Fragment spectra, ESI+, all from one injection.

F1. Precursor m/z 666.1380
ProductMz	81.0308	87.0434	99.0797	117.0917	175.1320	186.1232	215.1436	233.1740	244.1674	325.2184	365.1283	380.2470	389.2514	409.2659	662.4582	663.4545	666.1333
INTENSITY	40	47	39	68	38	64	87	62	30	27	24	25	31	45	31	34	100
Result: Likely inorganic or metal-containing ion. This scan alone may not settle the call. (p = 0.77). tR 595 s.

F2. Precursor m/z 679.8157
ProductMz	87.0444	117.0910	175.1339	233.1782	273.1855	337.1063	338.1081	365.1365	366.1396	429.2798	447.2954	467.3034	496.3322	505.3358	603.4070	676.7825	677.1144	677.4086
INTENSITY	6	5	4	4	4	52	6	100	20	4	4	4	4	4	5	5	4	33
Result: Fragments with one fitting formula: 117.0910 C6H13O2+, 87.0444 C4H7O2+. No confident formula. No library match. tR 612 s.

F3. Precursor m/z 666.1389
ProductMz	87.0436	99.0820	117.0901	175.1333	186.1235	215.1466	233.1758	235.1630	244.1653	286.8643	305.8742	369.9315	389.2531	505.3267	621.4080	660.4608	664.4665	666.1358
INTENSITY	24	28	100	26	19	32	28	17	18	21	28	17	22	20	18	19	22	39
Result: Likely inorganic or metal-containing ion. This scan alone may not settle the call. (p = 0.78). tR 594 s.

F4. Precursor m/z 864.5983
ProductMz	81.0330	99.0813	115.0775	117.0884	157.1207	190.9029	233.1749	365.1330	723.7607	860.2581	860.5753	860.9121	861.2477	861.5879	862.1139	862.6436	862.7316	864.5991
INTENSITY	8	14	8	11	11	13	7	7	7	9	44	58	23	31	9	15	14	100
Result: No confident formula. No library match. tR 589 s.

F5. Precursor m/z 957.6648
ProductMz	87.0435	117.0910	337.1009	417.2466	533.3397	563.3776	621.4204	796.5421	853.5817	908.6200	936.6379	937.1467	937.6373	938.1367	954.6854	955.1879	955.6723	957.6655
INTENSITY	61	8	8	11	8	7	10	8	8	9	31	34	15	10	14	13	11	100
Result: Fragments with one fitting formula: 117.0910 C6H13O2+, 87.0435 C4H7O2+. No confident formula. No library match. tR 591 s.

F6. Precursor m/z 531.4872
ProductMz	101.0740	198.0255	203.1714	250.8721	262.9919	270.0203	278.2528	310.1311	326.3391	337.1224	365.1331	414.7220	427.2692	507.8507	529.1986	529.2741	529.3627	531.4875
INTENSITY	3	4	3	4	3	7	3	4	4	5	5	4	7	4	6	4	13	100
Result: Ion formula C32H64N2NaO2+; adduct and structure open. Another ion of the same compound would help confirm this. tR 582 s.

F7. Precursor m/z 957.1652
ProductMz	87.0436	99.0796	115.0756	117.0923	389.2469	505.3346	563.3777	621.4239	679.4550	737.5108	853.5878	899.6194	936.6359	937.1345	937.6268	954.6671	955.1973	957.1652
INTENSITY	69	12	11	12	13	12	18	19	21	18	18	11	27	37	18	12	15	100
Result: Fragments with one fitting formula: 115.0756 C6H11O2+, 87.0436 C4H7O2+. No confident formula. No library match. tR 590 s.

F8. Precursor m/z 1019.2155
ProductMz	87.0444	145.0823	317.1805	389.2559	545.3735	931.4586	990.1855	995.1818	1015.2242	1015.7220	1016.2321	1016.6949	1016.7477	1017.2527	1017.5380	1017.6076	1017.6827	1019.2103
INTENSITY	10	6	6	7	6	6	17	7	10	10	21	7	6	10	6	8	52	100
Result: Fragments with one fitting formula: 87.0444 C4H7O2+. No confident formula. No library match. tR 607 s.

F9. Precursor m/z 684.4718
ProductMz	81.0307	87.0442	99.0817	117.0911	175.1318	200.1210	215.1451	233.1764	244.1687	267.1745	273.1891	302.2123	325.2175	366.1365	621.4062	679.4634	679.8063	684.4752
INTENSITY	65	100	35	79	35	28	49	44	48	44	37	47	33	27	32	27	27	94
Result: Fragments with one fitting formula: 117.0911 C6H13O2+, 87.0442 C4H7O2+. No confident formula. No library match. tR 612 s.

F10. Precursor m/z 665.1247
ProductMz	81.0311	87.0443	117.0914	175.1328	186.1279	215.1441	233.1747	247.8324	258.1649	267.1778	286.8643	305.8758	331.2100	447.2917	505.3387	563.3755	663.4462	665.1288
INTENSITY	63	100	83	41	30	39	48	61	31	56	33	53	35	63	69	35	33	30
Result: Fragments with one fitting formula: 117.0914 C6H13O2+, 87.0443 C4H7O2+. No confident formula. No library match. tR 600 s.

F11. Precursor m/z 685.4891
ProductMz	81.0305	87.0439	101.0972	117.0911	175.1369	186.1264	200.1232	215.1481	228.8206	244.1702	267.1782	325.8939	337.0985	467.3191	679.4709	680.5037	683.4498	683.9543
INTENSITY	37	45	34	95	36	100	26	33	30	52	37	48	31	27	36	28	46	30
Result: Fragments with one fitting formula: 117.0911 C6H13O2+, 87.0439 C4H7O2+. No confident formula. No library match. tR 608 s.

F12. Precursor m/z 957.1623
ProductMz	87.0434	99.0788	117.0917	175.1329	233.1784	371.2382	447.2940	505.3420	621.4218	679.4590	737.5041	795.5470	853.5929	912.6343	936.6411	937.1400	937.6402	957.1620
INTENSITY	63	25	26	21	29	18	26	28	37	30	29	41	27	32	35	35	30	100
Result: Fragments with one fitting formula: 117.0917 C6H13O2+, 87.0434 C4H7O2+. No confident formula. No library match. tR 587 s.

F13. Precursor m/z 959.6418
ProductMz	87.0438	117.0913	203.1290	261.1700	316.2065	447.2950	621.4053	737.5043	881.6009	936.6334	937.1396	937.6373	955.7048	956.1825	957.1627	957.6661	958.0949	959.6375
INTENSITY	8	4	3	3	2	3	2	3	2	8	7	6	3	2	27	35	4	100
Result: Fragments with one fitting formula: 117.0913 C6H13O2+, 87.0438 C4H7O2+. No confident formula. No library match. tR 590 s.

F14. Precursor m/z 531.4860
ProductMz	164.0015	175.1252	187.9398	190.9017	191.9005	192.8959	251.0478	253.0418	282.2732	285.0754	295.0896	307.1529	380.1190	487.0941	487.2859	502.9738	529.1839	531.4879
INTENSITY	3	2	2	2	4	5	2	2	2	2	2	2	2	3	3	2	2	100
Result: Best ion formula, uncertain: C32H64N2NaO2+. Another ion of the same compound would help confirm this. tR 581 s.

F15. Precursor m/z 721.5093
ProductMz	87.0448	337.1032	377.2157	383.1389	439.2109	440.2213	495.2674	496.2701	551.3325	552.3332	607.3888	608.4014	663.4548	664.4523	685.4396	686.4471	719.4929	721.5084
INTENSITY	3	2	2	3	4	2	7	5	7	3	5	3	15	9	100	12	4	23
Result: Best ion formula, uncertain: C44H70N2O4P+. Another ion of the same compound would help confirm this. Some main peaks are unassigned, so the spectrum may be mixed. tR 615 s.

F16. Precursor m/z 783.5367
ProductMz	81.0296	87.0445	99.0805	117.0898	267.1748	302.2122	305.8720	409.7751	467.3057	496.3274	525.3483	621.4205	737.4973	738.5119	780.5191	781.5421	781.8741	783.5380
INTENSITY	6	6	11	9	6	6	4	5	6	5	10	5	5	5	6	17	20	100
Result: Losses from the precursor: CH3NO to 738.5119. Fragments with one fitting formula: 99.0805 C6H11O+, 87.0445 C4H7O2+. No confident formula. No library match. tR 583 s.

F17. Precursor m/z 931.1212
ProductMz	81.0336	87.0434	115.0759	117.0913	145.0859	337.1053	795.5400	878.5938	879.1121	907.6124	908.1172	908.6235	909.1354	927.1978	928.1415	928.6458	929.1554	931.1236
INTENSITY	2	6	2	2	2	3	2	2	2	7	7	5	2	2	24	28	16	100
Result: Fragments with one fitting formula: 145.0859 C7H13O3+, 117.0913 C6H13O2+, 115.0759 C6H11O2+, 87.0434 C4H7O2+, 81.0336 C5H5O+. No confident formula. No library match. tR 579 s.

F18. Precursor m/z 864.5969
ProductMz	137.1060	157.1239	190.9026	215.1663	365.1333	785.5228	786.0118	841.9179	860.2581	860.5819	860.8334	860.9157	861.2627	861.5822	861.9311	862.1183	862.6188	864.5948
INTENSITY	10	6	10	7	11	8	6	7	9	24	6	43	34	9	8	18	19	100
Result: No confident formula. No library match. tR 588 s.

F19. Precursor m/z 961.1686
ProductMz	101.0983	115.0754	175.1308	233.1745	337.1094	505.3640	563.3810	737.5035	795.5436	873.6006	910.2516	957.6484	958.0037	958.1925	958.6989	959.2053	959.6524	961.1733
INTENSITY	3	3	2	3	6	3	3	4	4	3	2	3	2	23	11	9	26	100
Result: Fragments with one fitting formula: 115.0754 C6H11O2+. No confident formula. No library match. tR 581 s.

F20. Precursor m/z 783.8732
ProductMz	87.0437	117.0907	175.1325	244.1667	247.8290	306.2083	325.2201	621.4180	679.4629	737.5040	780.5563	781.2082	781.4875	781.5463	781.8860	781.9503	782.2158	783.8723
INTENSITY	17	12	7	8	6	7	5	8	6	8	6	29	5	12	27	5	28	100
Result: Fragments with one fitting formula: 87.0437 C4H7O2+. No confident formula. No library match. tR 578 s.

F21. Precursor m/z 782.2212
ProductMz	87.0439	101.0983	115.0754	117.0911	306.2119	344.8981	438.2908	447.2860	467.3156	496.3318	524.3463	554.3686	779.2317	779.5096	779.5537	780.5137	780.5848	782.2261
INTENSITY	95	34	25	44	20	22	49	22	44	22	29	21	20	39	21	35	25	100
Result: Fragments with one fitting formula: 117.0911 C6H13O2+, 115.0754 C6H11O2+, 87.0439 C4H7O2+. No confident formula. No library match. tR 586 s.

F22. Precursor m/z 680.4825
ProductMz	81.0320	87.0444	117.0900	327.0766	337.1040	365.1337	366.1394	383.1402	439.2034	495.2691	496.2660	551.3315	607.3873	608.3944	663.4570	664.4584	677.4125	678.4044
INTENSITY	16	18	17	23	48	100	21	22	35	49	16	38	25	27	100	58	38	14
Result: Best ion formula, uncertain: C42H67NO4P+. tR 615 s.

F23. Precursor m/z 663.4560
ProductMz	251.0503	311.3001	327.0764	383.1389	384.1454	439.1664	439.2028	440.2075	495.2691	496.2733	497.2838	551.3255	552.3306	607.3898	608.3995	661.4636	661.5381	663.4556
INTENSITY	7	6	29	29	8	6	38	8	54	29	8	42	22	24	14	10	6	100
assignment	-	-	C18H16O4P+	C22H24O4P+	C22H25O4P+•	-	C26H32O4P+	-	-	C30H41O4P+•	-	C34H48O4P+	-	C38H56O4P+ (C4H8 lost)	C38H57O4P+•	-	-	C42H64O4P+ precursor
Result: [M+H]+ of C42H63O4P, probably Tris(2,4-di-tert-butylphenyl)phosphate, CC(C)(C)c1ccc(OP(=O)(Oc2ccc(C(C)(C)C)cc2C(C)(C)C)Oc2ccc(C(C)(C)C)cc2C(C)(C)C)c(C(C)(C)C)c1. Class: Organic phosphoric acids and derivatives. (p = 0.81). tR 615 s.
Ranked candidates for C42H63O4P [M+H]+: 0.81 Tris(2,4-di-tert-butylphenyl)phosphate, CC(C)(C)c1ccc(OP(=O)(Oc2ccc(C(C)(C)C)cc2C(C)(C)C)Oc2ccc(C(C)(C)C)cc2C(C)(C)C)c(C(C)(C)C)c1; 0.19 something else

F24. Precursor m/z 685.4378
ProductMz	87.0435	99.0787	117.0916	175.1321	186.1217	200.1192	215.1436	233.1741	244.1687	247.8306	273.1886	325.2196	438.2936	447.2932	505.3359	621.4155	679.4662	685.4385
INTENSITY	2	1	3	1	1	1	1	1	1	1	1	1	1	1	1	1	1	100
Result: Best ion formula, uncertain: C42H63NaO4P+. Another ion of the same compound would help confirm this. tR 615 s.

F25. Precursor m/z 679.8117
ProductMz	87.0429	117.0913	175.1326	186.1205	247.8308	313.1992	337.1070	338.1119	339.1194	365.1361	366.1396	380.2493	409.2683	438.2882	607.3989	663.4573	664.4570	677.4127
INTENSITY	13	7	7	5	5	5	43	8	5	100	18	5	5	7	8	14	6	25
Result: Fragments with one fitting formula: 117.0913 C6H13O2+, 87.0429 C4H7O2+. No confident formula. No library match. tR 614 s.

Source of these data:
Acquired on: maXis
This injection: run type: blank
Data set: Danone fermentation study
MassIVE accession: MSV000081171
